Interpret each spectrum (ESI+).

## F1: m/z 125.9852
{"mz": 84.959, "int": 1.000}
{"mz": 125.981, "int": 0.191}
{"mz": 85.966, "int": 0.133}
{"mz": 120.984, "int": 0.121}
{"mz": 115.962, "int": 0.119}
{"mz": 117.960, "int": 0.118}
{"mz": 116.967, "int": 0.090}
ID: Likely inorganic or metal-containing ion. Confidence 0.80. Retention 600 s.

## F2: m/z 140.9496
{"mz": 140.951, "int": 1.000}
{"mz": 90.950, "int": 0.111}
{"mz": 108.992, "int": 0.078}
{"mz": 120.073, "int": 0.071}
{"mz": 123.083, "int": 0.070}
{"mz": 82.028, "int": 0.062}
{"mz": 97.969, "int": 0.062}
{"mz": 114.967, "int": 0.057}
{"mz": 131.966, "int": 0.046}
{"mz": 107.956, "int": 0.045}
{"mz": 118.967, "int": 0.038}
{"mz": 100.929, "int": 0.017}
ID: Likely inorganic or metal-containing ion. A better scan would help confirm this. Confidence 0.70. Retention 600 s.

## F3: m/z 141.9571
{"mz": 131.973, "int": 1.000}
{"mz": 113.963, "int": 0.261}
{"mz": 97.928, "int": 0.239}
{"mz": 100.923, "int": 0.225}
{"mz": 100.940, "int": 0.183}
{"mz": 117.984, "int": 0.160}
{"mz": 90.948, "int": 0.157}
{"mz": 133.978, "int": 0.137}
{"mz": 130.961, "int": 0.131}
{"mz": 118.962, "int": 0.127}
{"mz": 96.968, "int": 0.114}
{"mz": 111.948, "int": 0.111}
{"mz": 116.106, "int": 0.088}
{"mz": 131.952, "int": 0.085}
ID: Likely inorganic or metal-containing ion. A better scan would help confirm this. Confidence 0.74. Retention 599 s.

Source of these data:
Organism or sample type: Staphylococcus aureus
MS platform: maXis
Material: bacterial isolate extract
Clinical group: atopic dermatitis
Extract: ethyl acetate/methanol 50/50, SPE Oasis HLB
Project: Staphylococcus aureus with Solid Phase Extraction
Tags: metabolomics, LC-MS
